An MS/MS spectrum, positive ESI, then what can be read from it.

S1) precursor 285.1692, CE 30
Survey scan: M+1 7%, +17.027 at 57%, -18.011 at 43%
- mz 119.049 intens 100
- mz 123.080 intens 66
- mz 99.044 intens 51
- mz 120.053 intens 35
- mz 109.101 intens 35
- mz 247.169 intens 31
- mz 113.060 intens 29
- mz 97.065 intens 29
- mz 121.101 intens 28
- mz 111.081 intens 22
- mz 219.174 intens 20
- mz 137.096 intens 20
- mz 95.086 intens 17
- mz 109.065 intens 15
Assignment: Best ion formula, uncertain: C15H25O5+. Possibly formed in the source. Retention 115 s.
Peaks:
95.086: C7H11+ (loss of C8H14O5)
97.065: C6H9O+ (loss of C9H16O4)
99.044: C5H7O2+ (loss of C10H18O3)
109.065: C7H9O+ (loss of C8H16O4)
109.101: C8H13+ (loss of C7H12O5)
111.081: C7H11O+ (loss of C8H14O4)
113.060: C6H9O2+ (loss of C9H16O3)
119.049: C8H7O+ (loss of C7H18O4)
121.101: C9H13+ (loss of C6H12O5)
123.080: C8H11O+ (loss of C7H14O4)
137.096: C9H13O+ (loss of C6H12O4)

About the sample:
Species: Cricetulus griseus
Instrument: Thermo Q Exactive Orbitrap
Sample: material: Golgi membrane from CHO cells; extract: acidified chloroform/methanol (1:2); chromatography: Reversed phase; ACQUITY BEH C8 column (2.1 × 100 mm, 1.7 µm); Golgi membrane sample
Data set: Analysis of short chain phosphatidylcholine (PC) on the Golgi membrane
Accession: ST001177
